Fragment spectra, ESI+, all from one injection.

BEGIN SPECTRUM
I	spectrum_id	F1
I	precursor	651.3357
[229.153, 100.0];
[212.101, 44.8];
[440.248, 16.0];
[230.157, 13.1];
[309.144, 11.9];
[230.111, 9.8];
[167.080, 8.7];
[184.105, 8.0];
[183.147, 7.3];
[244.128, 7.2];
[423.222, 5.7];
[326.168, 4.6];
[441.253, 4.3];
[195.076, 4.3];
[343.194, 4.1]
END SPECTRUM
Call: C30H47N6O10+; most likely C30H46N6O10 as [M+H]+. No structure assigned. A better scan would help confirm this. Eluted at 289 s.
Peak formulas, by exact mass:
- m/z 244.128 C10H18N3O4+
- m/z 230.111 C9H16N3O4+
- m/z 229.153 C11H21N2O3+
- m/z 195.076 C9H11N2O3+
- m/z 167.080 C8H11N2O2+

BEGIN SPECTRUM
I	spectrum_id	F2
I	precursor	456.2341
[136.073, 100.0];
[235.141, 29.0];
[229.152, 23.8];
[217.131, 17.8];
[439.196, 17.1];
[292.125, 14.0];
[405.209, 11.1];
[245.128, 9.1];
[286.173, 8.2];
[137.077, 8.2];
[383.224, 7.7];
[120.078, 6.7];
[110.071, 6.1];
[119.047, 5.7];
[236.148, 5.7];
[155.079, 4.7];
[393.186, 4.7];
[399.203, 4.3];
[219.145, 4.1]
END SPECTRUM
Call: Formula candidates: C21H34N3O8+ 0.13. Eluted at 294 s.

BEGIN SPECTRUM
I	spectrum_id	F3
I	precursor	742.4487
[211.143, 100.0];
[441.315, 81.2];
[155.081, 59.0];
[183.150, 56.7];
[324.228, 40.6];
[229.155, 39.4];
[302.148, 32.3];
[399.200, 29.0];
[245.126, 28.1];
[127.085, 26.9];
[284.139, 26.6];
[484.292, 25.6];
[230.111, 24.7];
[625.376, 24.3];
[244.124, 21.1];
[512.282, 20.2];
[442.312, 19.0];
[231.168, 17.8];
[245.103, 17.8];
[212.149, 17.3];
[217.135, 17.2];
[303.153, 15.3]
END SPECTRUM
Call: [M+H]+ of C38H59N7O8; a weak lead is CCC(C)C(NC(=O)C(NC(=O)C1CCCN1C(=O)C(Cc1ccccc1)NC(=O)C1CCCN1C(=O)CN)C(C)CC)C(=O)NC(C(=O)O)C(C)C or something close to it. Class: Polypeptides. Eluted at 313 s.
Chance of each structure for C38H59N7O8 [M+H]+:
- CCC(C)C(NC(=O)C(NC(=O)C1CCCN1C(=O)C(Cc1ccccc1)NC(=O)C1CCCN1C(=O)CN)C(C)CC)C(=O)NC(C(=O)O)C(C)C (23%)
- CCC(C)C(NC(=O)C1CCCN1C(=O)C(Cc1ccccc1)NC(=O)C1CCCN1C(=O)CN)C(=O)NC(CC(C)C)C(=O)NC(C(=O)O)C(C)C (16%)
- other (61%)
Peak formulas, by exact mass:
- m/z 302.148 C16H20N3O3+
- m/z 284.139 C16H18N3O2+
- m/z 245.126 C14H17N2O2+
- m/z 244.124 C5H18N5O6+
- m/z 231.168 C11H23N2O3+
- m/z 229.155 C11H21N2O3+
- m/z 211.143 C11H19N2O2+
- m/z 183.150 C10H19N2O+
- m/z 155.081 C7H11N2O2+

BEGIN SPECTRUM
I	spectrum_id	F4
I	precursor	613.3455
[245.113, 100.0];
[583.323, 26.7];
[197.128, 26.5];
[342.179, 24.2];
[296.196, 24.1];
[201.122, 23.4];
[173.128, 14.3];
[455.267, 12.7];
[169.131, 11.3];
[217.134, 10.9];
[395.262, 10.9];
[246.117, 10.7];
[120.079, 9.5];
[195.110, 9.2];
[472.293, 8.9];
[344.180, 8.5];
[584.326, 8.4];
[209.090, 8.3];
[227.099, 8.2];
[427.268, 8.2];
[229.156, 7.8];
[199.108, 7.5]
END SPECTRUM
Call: Ion formula probably C29H49N4O10+. Eluted at 306 s.
Peak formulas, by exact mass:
- m/z 455.267 C18H39N4O9+
- m/z 427.268 C23H39O7+
- m/z 344.180 C15H26N3O6+
- m/z 296.196 C15H26N3O3+
- m/z 245.113 C10H17N2O5+
- m/z 217.134 C13H17N2O+
- m/z 209.090 C10H13N2O3+
- m/z 201.122 C9H17N2O3+
- m/z 199.108 C9H15N2O3+
- m/z 197.128 C10H17N2O2+
- m/z 195.110 C10H15N2O2+
- m/z 173.128 C8H17N2O2+
- m/z 120.079 C8H10N+

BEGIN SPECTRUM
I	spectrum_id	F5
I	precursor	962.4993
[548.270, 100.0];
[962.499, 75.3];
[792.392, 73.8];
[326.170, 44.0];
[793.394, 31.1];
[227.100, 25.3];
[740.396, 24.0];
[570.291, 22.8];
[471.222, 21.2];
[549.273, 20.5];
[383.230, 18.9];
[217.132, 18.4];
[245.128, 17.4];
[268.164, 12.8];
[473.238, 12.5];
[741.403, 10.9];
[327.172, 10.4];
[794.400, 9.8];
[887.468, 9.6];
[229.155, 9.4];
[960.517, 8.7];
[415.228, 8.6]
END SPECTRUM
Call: C48H68N9O12+; most likely C48H67N9O12 as [M+H]+. No structure assigned. Eluted at 301 s.
Chance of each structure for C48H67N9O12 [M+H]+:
- CC(NC(=O)C(N)C(C)C)C(=O)N1CCCC1C(=O)NC(Cc1ccccc1)C(=O)N1CCCC1C(=O)NC(CCC(=O)O)C(=O)NC(C(=O)NC(Cc1ccccc1)C(=O)NCC(=O)O)C(C)C (in silico) (14%)
- other (86%)
Peak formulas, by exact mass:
- m/z 962.499 precursor
- m/z 245.128 C14H17N2O2+
- m/z 229.155 C11H21N2O3+
- m/z 217.132 C13H17N2O+

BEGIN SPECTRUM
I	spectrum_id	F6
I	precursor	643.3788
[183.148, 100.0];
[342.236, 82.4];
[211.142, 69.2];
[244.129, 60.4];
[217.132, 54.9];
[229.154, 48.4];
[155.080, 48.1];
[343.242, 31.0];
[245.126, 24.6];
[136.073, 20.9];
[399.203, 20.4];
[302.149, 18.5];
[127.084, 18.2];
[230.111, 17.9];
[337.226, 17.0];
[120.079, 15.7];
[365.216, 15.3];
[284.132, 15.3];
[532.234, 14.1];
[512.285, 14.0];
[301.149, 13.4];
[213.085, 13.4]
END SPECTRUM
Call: [M+H]+ of C33H50N6O7; a weak lead is CCC(C)C(NC(=O)C1CCCN1C(=O)C(Cc1ccccc1)NC(=O)C1CCCN1C(=O)CN)C(=O)NC(CC(C)C)C(=O)O or something close to it. Class: Polypeptides. Eluted at 302 s.
Chance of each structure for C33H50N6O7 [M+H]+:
- CCC(C)C(NC(=O)C(NC(=O)C1CCCN1C(=O)C(Cc1ccccc1)NC(=O)C1CCCN1C(=O)CN)C(C)CC)C(=O)O (9%)
- CCC(C)C(NC(=O)C1CCCN1C(=O)C(Cc1ccccc1)NC(=O)C1CCCN1C(=O)CN)C(=O)NC(CC(C)C)C(=O)O (3%)
- other (88%)
Peak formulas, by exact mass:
- m/z 399.203 C21H27N4O4+
- m/z 365.216 C18H29N4O4+
- m/z 342.236 C17H32N3O4+
- m/z 337.226 C22H29N2O+
- m/z 302.149 C16H20N3O3+
- m/z 301.149 C12H21N4O5+
- m/z 245.126 C14H17N2O2+
- m/z 244.129 C10H18N3O4+
- m/z 229.154 C11H21N2O3+
- m/z 217.132 C13H17N2O+
- m/z 211.142 C11H19N2O2+
- m/z 183.148 C10H19N2O+
- m/z 155.080 C7H11N2O2+
- m/z 120.079 C8H10N+

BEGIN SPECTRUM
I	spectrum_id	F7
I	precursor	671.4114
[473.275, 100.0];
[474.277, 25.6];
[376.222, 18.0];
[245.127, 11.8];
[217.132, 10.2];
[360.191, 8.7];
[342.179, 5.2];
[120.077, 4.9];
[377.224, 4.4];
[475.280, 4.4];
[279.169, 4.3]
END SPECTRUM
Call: [M+H]+ of C35H54N6O7; a weak lead is CC(C)CC(NC(=O)C(Cc1ccccc1)NC(=O)C1CCCN1C(=O)C1CCCN1C(=O)C(NC(=O)C(N)C(C)C)C(C)C)C(=O)O or something close to it. Class: Polypeptides. Eluted at 291 s.
Chance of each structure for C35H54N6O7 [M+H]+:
- CC(C)CC(NC(=O)C(Cc1ccccc1)NC(=O)C1CCCN1C(=O)C1CCCN1C(=O)C(NC(=O)C(N)C(C)C)C(C)C)C(=O)O (58%)
- CCC(C)C(NC(=O)C(Cc1ccccc1)NC(=O)C1CCCN1C(=O)C1CCCN1C(=O)C(NC(=O)C(N)C(C)C)C(C)C)C(=O)O (in silico) (5%)
- other (37%)
Peak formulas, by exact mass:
- m/z 473.275 C25H37N4O5+
- m/z 360.191 C19H26N3O4+
- m/z 342.179 C19H24N3O3+
- m/z 279.169 C15H23N2O3+
- m/z 245.127 C14H17N2O2+
- m/z 217.132 C13H17N2O+
- m/z 120.077 C3H10N3O2+

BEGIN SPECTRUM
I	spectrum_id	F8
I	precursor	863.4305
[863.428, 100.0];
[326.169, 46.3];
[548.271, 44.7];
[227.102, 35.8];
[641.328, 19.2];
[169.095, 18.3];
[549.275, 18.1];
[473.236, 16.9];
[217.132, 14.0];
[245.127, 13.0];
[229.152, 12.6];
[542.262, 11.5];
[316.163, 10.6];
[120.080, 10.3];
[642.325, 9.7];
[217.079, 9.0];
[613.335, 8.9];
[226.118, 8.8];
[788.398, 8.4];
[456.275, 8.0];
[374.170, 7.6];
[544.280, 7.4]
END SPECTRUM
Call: C43H59N8O11+; most likely C43H58N8O11 as [M+H]+. No structure assigned. Eluted at 288 s.
Peak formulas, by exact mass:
- m/z 863.428 precursor
- m/z 788.398 C41H54N7O9+
- m/z 226.118 C10H16N3O3+
- m/z 217.132 C13H17N2O+
- m/z 120.080 C8H10N+

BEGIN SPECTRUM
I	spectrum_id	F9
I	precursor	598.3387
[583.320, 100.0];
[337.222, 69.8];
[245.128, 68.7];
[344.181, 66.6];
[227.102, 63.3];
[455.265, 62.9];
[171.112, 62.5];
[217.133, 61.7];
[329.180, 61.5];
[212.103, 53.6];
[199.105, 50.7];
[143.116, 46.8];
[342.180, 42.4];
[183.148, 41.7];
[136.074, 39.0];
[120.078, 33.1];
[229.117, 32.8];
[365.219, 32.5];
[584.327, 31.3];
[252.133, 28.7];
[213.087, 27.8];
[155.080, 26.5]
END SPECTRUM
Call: Unknown. Eluted at 307 s.

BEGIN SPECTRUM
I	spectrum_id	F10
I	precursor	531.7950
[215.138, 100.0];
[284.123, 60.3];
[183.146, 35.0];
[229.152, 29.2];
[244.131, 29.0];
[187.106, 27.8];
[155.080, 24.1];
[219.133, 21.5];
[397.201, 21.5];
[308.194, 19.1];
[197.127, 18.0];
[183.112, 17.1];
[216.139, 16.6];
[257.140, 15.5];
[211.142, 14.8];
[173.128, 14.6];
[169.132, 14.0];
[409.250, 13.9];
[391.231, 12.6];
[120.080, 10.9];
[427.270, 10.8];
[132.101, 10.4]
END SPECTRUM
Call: By mass alone: 120.080 C8H10N+. Eluted at 294 s.

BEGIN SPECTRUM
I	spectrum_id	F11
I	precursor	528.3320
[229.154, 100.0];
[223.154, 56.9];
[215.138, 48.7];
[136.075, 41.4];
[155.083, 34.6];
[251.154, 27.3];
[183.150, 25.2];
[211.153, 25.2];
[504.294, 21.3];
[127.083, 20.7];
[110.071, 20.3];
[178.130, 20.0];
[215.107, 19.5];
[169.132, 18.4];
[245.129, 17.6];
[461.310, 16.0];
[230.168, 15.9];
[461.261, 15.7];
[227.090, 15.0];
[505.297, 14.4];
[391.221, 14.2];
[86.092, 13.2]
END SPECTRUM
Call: No annotation. Eluted at 310 s.

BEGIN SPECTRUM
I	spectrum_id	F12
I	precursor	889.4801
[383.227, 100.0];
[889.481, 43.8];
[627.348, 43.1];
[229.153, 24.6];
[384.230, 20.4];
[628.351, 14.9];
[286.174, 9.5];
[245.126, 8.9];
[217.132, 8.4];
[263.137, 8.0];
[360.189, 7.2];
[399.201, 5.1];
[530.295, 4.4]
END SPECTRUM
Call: [M+H]+ of C46H64N8O10; a weak lead is CCC(C)C(NC(=O)C1CCCN1C(=O)CNC(=O)C1CCCN1C(=O)C(Cc1ccccc1)NC(=O)C1CCCN1C(=O)C(Cc1ccc(O)cc1)NC(=O)C(N)C(C)C)C(=O)O or something close to it. Class: Carboxylic acids and derivatives. Eluted at 295 s.
Chance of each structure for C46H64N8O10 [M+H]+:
- CCC(C)C(NC(=O)C1CCCN1C(=O)CNC(=O)C1CCCN1C(=O)C(Cc1ccccc1)NC(=O)C1CCCN1C(=O)C(Cc1ccc(O)cc1)NC(=O)C(N)C(C)C)C(=O)O (38%)
- other (62%)
Peak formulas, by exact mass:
- m/z 889.481 precursor
- m/z 217.132 C13H17N2O+

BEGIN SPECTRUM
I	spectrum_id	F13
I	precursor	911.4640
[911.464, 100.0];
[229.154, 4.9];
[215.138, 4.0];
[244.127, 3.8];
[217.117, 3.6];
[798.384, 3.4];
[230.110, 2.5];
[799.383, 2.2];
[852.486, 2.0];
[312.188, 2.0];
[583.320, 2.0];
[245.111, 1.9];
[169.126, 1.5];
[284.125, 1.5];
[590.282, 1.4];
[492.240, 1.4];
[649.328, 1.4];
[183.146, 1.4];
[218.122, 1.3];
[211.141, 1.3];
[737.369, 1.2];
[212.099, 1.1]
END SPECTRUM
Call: C46H64N8NaO10+; most likely C46H64N8O10 as [M+Na]+. No structure assigned. Class: Carboxylic acids and derivatives. This ion alone may not settle the call. Eluted at 303 s.
Peak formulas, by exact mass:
- m/z 911.464 precursor
- m/z 183.146 C8H20N2NaO+

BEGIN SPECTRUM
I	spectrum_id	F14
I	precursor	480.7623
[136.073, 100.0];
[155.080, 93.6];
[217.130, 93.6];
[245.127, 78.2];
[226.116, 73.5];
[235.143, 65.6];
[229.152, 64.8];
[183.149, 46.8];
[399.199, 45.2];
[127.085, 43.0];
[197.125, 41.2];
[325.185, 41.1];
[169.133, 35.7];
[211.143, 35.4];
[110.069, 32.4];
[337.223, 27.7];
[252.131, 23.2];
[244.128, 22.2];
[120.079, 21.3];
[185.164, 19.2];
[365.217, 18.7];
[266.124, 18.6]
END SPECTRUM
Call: Not annotated. Eluted at 291 s.

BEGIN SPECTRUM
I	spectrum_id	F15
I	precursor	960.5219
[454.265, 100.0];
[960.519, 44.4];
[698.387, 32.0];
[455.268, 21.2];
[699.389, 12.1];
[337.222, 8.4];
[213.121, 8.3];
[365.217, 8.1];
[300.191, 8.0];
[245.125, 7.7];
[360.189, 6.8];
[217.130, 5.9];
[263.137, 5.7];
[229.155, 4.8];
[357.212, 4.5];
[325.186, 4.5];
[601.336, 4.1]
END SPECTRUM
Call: C49H70N9O11+; most likely C49H69N9O11 as [M+H]+. No structure assigned. Eluted at 290 s.
Peak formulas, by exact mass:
- m/z 229.155 C11H21N2O3+

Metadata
Source: Staphylococcus aureus
Mass spectrometer: impact
Run details: method: positive polarity, MS2; time: 0.5 h; medium: CA-MHB; strain: LAC
Title: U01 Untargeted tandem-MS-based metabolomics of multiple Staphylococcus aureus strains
